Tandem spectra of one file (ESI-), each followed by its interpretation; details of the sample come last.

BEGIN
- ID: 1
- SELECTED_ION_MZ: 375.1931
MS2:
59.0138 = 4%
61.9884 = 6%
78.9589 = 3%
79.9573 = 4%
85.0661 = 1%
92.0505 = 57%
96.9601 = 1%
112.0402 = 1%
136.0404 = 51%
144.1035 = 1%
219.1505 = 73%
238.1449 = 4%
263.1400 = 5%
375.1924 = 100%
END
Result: Ion formula probably C20H27N2O5-. Confidence 0.63. Collision energy 27.5.
Annotated peaks: 59.0138 = C2H3O2-; 92.0505 = C6H6N-; 136.0404 = C7H6NO2-; 219.1505 = C13H19N2O-; 238.1449 = C13H20NO3-; 263.1400 = C14H19N2O3-; 375.1924 = C20H27N2O5- precursor

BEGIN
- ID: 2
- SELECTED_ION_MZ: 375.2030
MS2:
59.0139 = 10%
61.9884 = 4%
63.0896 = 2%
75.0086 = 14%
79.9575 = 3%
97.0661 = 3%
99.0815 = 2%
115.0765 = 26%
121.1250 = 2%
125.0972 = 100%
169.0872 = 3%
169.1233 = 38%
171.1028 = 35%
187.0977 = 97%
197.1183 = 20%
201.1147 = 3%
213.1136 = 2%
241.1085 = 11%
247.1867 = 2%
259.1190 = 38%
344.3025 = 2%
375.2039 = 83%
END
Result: Ion formula probably C18H31O8-. Confidence 0.64. Collision energy 27.5.
Annotated peaks: 59.0139 = C2H3O2-; 75.0086 = C2H3O3-; 115.0765 = C6H11O2-; 125.0972 = C8H13O-; 169.1233 = C10H17O2-; 171.1028 = C9H15O3-; 187.0977 = C9H15O4-; 197.1183 = C11H17O3-; 241.1085 = C12H17O5-; 259.1190 = C12H19O6-; 375.2039 = C18H31O8- precursor

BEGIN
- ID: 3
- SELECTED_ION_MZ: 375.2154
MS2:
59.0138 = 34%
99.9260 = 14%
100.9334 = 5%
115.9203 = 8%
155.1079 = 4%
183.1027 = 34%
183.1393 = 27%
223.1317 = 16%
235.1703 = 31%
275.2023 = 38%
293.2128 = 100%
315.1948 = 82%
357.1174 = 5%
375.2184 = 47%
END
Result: Mass differences fit C2H4O2 to 315.1948. Fragments with one fitting formula: 59.0138 C2H3O2-. Collision energy 27.5.

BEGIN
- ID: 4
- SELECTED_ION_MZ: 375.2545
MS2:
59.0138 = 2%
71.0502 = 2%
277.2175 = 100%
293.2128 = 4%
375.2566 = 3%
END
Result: C23H35O4-; most likely C23H36O4 as [M-H]-. No structure assigned. Confidence 0.72. Collision energy 27.5.
Annotated peaks: 277.2175 = C18H29O2- (loss of C5H6O2); 375.2566 = C23H35O4- precursor

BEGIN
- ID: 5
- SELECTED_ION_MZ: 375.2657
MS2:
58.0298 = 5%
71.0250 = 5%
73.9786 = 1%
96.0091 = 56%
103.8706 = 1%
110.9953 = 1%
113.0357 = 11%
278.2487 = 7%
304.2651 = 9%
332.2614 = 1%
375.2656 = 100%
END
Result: C22H35N2O3-; most likely C22H36N2O3 as [M-H]-. No structure assigned. Class: Carboxylic acids and derivatives. Confidence 0.86. Collision energy 27.5.
Annotated peaks: 58.0298 = C2H4NO-; 71.0250 = C2H3N2O-; 96.0091 = C4H2NO2-; 113.0357 = C4H5N2O2-; 278.2487 = C18H32NO- (loss of C4H3NO2); 304.2651 = C20H34NO- (loss of C2HNO2); 375.2656 = C22H35N2O3- precursor
Possible structures for C22H36N2O3 [M-H]- (probability): CCCCCC=CCC=CCCCCCCCC(=O)NC1CC(=O)NC1=O (in silico) 15%; not listed 85%

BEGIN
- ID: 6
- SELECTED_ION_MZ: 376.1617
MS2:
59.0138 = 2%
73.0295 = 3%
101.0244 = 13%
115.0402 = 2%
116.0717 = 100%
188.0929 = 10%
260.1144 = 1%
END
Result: Formula candidates: C16H26NO9- (score 0.85, explains 100%); C17H30NO4S2- (score 0.13, explains 100%). If C16H26NO9-: fragment formulas: 188.0929 C8H14NO4-, 116.0717 C5H10NO2-, 101.0244 C4H5O3-. Collision energy 27.5.

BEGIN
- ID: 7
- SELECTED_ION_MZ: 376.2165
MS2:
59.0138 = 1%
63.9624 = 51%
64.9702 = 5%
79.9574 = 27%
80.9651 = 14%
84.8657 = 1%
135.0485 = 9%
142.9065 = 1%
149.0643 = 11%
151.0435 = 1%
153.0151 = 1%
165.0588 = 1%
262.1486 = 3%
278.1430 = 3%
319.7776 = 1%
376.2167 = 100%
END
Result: Ion formula probably C18H34NO5S-. Confidence 0.73. Collision energy 27.5.
Annotated peaks: 64.9702 = HO2S-; 80.9651 = HO3S-; 135.0485 = C5H11O2S-; 149.0643 = C6H13O2S-; 262.1486 = C12H24NO3S-; 278.1430 = C12H24NO4S- (loss of C6H10O); 376.2167 = C18H34NO5S- precursor

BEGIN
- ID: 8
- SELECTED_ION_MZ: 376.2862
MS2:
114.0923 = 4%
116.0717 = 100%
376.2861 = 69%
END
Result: Probably FA 18:3 amide of valine, C23H39NO3, as [M-H]-. Confidence 0.75. Collision energy 27.5.
Annotated peaks: 116.0717 = C5H10NO2-; 376.2861 = C23H38NO3- precursor

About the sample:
Species named by the depositors: Coptis chinensis
Instrument: Q Exactive
Title: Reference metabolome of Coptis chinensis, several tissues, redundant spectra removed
